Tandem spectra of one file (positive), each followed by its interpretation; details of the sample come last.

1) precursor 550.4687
81.0698[108] C6H9+,83.0855[183] C6H11+,87.0440[33],89.0597[999],95.0856[106] C7H11+,97.1012[210] C7H13+,109.1012[65] C8H13+,111.1170[100] C8H15+,133.0861[544],177.1128[125],195.1235[41] C8H19O5+,239.1499[41] C10H23O6+,283.1767[184],339.3263[31],533.4434[102] C30H61O7+ (loss of NH3)
Result: Tentatively CCCCCCCCC=CCCCCCCCCOCCOCCOCCOCCOCCOCCO or a related isomer (C30H60O7, [M+NH4]+). Likely class: Organooxygen compounds. Elutes at 729 s.
Chance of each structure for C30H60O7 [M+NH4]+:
CCCCCCCCC=CCCCCCCCCOCCOCCOCCOCCOCCOCCO: 0.57
not listed: 0.43

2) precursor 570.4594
87.0438[247] C4H7O2+,89.0594[999] C4H9O2+,97.0645[57] C6H9O+,99.0801[66] C6H11O+,115.0751[110] C6H11O2+,117.0907[140] C6H13O2+,133.0857[675],175.1327[45] C9H19O3+,177.1120[144] C8H17O4+,233.1749[39],283.1751[30],327.2010[46] C14H31O8+,371.2280[437] C16H35O9+
Result: Best ion formula, uncertain: C29H64NO9+. Elutes at 719 s.

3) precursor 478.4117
71.0855[186] C5H11+,75.0440[200] C3H7O2+,87.0439[67] C4H7O2+,89.0597[254],99.0440[33],101.0595[109] C5H9O2+,129.0550[43] C6H9O3+,131.0702[57] C6H11O3+,133.0860[48],149.0810[38],175.0967[776] C8H15O4+,193.1072[41] C8H17O5+,219.1232[52] C10H19O5+,237.1335[999] C10H21O6+,239.1498[40] C10H23O6+,349.2584[163] C18H37O6+
Result: Likely formula C26H52O6 ([M+NH4]+, ion C26H56NO6+). Elutes at 717 s.

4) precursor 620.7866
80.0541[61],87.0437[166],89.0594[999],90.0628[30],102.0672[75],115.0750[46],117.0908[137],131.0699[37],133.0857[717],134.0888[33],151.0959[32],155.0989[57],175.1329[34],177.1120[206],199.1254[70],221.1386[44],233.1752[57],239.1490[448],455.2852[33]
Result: Fragments with one fitting formula: 117.0908 C6H13O2+, 89.0594 C4H9O2+, 87.0437 C4H7O2+. Often a marker: 89.0594 (polyethylene glycol unit); isomers are possible. Formula: undetermined. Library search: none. Elutes at 715 s.

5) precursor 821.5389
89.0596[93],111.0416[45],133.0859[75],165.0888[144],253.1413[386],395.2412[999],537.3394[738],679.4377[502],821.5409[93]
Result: Fragments with one fitting formula: 89.0596 C4H9O2+. Formula: undetermined. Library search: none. Elutes at 726 s.

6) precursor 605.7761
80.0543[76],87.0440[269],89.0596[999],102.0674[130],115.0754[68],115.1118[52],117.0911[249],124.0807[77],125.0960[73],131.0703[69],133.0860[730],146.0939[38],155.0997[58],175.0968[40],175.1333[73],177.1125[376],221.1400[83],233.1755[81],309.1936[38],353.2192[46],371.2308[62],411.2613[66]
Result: Fragments with one fitting formula: 131.0703 C6H11O3+, 125.0960 C8H13O+, 117.0911 C6H13O2+, 115.1118 C7H15O+, 115.0754 C6H11O2+, 89.0596 C4H9O2+, 87.0440 C4H7O2+. Often a marker: 89.0596 (polyethylene glycol unit); isomers are possible. Formula: undetermined. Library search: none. Elutes at 716 s.

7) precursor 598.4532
81.0697[246] C6H9+,87.0439[125] C4H7O2+,87.0803[33],89.0596[292] C4H9O2+,97.0647[208] C6H9O+,99.0803[502] C6H11O+,101.0960[158] C6H13O+,115.0753[824] C6H11O2+,117.0909[496] C6H13O2+,133.0859[192],157.1225[999] C9H17O2+,158.1258[43],159.1381[61] C9H19O2+,175.1332[269] C9H19O3+,177.1125[33],215.1648[97] C12H23O3+,233.1756[277] C12H25O4+,291.2184[65],349.2599[42] C18H37O6+,371.2299[129],407.3026[32]
Result: Likely formula C30H60O10 ([M+NH4]+, ion C30H64NO10+). Elutes at 715 s.
Chance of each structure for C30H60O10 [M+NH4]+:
C=CCOCC(C)OCC(C)OCC(C)OCC(C)OCC(C)OCC(C)OCC(C)OCC(C)OCC(C)O (in silico): 0.16
C=CCOC(C)COC(C)COC(C)COC(C)COC(C)COC(C)COC(C)COC(C)COC(C)CO (in silico): 0.04
1,5,9,13,17,21,25,29,33,37-decaoxacyclotetracontane, C1COCCCOCCCOCCCOCCCOCCCOCCCOCCCOCCCOCCCOC1: 0.03
not listed: 0.77

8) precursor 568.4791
85.1012[89] C6H13+,87.0441[62] C4H7O2+,89.0597[999],97.1012[50] C7H13+,117.0912[45] C6H13O2+,133.0861[505],177.1127[123],282.2779[37],282.3024[41],283.2845[130],284.2877[148],285.2905[53],300.3114[57],301.3138[58],310.3299[40],311.3174[124],312.3191[160],313.3180[87],327.2032[141],328.3412[50],329.3446[53],551.4534[68] C30H63O8+ (loss of NH3)
Result: Tentatively CCCCCCCCCCCCCCCCOCCOCCOCCOCCOCCOCCOCCO or a related isomer (C30H62O8, [M+NH4]+). Elutes at 728 s.
Chance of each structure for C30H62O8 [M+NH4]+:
CCCCCCCCCCCCCCCCOCCOCCOCCOCCOCCOCCOCCO: 0.65
not listed: 0.35

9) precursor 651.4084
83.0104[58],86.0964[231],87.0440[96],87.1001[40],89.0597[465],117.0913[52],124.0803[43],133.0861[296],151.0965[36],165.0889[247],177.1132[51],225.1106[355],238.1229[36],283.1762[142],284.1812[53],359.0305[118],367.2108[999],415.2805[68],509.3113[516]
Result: Fragments with one fitting formula: 117.0913 C6H13O2+, 89.0597 C4H9O2+, 87.0440 C4H7O2+, 86.0964 C5H12N+. Often a marker: 89.0597 (polyethylene glycol unit), 86.0964 (leucine or isoleucine immonium); isomers are possible. Formula: undetermined. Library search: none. Elutes at 727 s.

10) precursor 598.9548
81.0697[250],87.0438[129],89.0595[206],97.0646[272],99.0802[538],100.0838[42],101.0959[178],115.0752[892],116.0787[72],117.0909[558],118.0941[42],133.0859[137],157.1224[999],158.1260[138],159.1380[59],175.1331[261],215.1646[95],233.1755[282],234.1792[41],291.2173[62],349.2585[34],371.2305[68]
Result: Fragments with one fitting formula: 159.1380 C9H19O2+, 157.1224 C9H17O2+, 117.0909 C6H13O2+, 115.0752 C6H11O2+, 101.0959 C6H13O+, 99.0802 C6H11O+, 97.0646 C6H9O+, 89.0595 C4H9O2+, 87.0438 C4H7O2+, 81.0697 C6H9+. Often a marker: 89.0595 (polyethylene glycol unit); isomers are possible. Formula: undetermined. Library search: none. Elutes at 716 s.

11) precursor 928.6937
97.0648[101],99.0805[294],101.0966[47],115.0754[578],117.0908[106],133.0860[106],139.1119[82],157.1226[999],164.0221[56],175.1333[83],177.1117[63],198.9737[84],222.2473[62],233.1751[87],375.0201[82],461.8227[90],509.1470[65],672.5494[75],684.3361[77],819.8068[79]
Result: Fragments with one fitting formula: 157.1226 C9H17O2+, 139.1119 C9H15O+, 117.0908 C6H13O2+, 115.0754 C6H11O2+, 99.0805 C6H11O+, 97.0648 C6H9O+. Formula: undetermined. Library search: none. Elutes at 711 s.

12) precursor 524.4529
71.0855[127] C5H11+,83.0855[47] C6H11+,85.1011[83] C6H13+,87.0442[61] C4H7O2+,89.0597[999],97.1013[58] C7H13+,111.1169[31],133.0861[508],177.1128[117],195.1227[34],283.1766[320],313.3136[37],507.4288[81]
Result: Tentatively CCCCCCCCCCCCCCCCOCCOCCOCCOCCOCCOCCO or a related isomer (C28H58O7, [M+NH4]+). Elutes at 729 s.
Chance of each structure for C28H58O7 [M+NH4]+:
CCCCCCCCCCCCCCCCOCCOCCOCCOCCOCCOCCO: 0.56
not listed: 0.44

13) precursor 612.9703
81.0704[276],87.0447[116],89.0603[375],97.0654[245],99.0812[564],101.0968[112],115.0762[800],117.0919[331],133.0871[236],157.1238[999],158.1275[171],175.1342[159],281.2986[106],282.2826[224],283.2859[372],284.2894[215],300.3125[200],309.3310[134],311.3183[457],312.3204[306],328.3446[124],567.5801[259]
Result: Fragments with one fitting formula: 97.0654 C6H9O+, 89.0603 C4H9O2+, 87.0447 C4H7O2+, 81.0704 C6H9+. Often a marker: 89.0603 (polyethylene glycol unit); isomers are possible. Formula: undetermined. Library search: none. Elutes at 724 s.

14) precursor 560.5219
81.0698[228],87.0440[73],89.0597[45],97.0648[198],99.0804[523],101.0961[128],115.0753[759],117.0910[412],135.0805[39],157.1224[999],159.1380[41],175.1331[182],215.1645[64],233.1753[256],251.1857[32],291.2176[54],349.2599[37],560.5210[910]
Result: Fragments with one fitting formula: 157.1224 C9H17O2+, 117.0910 C6H13O2+, 115.0753 C6H11O2+, 101.0961 C6H13O+, 99.0804 C6H11O+, 97.0648 C6H9O+, 87.0440 C4H7O2+, 81.0698 C6H9+. Formula: undetermined. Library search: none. Elutes at 711 s.

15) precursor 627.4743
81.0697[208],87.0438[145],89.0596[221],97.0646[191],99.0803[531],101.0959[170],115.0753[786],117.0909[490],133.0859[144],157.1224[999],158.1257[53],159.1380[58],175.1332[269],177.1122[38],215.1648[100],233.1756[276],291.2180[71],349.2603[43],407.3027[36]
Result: Fragments with one fitting formula: 159.1380 C9H19O2+, 157.1224 C9H17O2+, 117.0909 C6H13O2+, 115.0753 C6H11O2+, 101.0959 C6H13O+, 99.0803 C6H11O+, 97.0646 C6H9O+, 89.0596 C4H9O2+, 87.0438 C4H7O2+, 81.0697 C6H9+. Often a marker: 89.0596 (polyethylene glycol unit); isomers are possible. Formula: undetermined. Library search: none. Elutes at 729 s.

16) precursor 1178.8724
115.0754[603] C6H11O2+,116.0788[62],117.0911[146] C6H13O2+,157.1225[999] C9H17O2+,158.1260[185],159.1380[45] C9H19O2+,175.1332[95] C9H19O3+,215.1649[83] C12H23O3+,233.1754[84] C12H25O4+,587.5491[80],615.5796[73]
Result: Best ion formula, uncertain: C60H124NO20+. This ion alone may not settle the call. Elutes at 721 s.

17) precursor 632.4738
87.0440[145] C4H7O2+,89.0596[664],90.0635[43],97.1011[275] C7H13+,102.0675[46],115.1117[449] C7H15O+,117.0911[50] C6H13O2+,121.0649[353] C8H9O+,125.0961[999] C8H13O+,133.0860[361],138.0914[86],143.1069[512] C8H15O2+,177.1122[74],205.0817[599],206.0852[167],221.1174[47] C13H17O3+,347.1817[256],348.1841[226],348.2760[163] C18H38NO5+,490.3755[446] C26H52NO7+,586.5394[137],632.4698[107] C34H66NO9+ (precursor)
Result: Best ion formula, uncertain: C34H66NO9+. Elutes at 715 s.

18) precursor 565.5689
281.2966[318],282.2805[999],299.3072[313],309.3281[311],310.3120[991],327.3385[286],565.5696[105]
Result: Ion formula C36H73N2O2+; adduct and structure open. Elutes at 716 s.

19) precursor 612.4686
81.0698[278] C6H9+,87.0438[133] C4H7O2+,89.0597[338] C4H9O2+,97.0648[222] C6H9O+,99.0804[494] C6H11O+,115.0753[821] C6H11O2+,117.0910[354] C6H13O2+,133.0861[204],157.1226[999] C9H17O2+,175.1335[161] C9H19O3+,233.1756[173] C12H25O4+,282.2802[223] C18H36NO+,283.2842[447],284.2868[238],299.3065[132],300.3102[228],310.3109[134] C20H40NO+,311.3163[447],312.3187[304],328.3415[222],329.3453[156],567.5763[476]
Result: Best ion formula, uncertain: C31H66NO10+. A better scan would help confirm this. Elutes at 723 s.

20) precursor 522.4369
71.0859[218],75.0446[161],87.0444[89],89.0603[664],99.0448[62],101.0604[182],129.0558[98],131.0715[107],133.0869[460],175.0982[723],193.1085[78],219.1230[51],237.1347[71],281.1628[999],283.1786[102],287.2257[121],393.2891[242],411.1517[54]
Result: Best ion formula, uncertain: C28H60NO7+. This ion alone may not settle the call. Elutes at 711 s.

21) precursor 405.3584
69.0697[122] C5H9+,71.0490[657] C4H7O+,71.0854[493] C5H11+,73.0647[278] C4H9O+,75.0440[328] C3H7O2+,79.0069[32],87.0440[56] C4H7O2+,89.0596[999],93.0544[76] C3H9O3+,95.0857[43] C7H11+,107.0703[154] C4H11O3+,131.0704[73] C6H11O3+,133.0853[42],141.9434[33],149.0808[60] C6H13O4+,163.0966[201] C7H15O4+,176.1932[33],181.1075[546] C7H17O5+,333.9732[33]
Result: Tentatively 1-(1-methoxy-3-octoxypropan-2-yl)oxy-3-octoxypropan-2-ol, CCCCCCCCOCC(O)COC(COC)COCCCCCCCC or a related isomer (C23H48O5, [M+H]+). Elutes at 713 s.

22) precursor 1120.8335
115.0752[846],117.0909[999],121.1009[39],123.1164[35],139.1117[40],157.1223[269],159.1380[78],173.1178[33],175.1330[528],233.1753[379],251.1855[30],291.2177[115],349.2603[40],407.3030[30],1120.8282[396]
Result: Fragments with one fitting formula: 159.1380 C9H19O2+, 157.1223 C9H17O2+, 117.0909 C6H13O2+, 115.0752 C6H11O2+. Formula: undetermined. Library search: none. Elutes at 720 s.

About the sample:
Organism or sample type: Escherichia coli
Instrument: Orbitrap ID-X
Medium: M20
Method: Orbitrap ID-X LC-MS/MS
Extract: XAD resin
Dataset: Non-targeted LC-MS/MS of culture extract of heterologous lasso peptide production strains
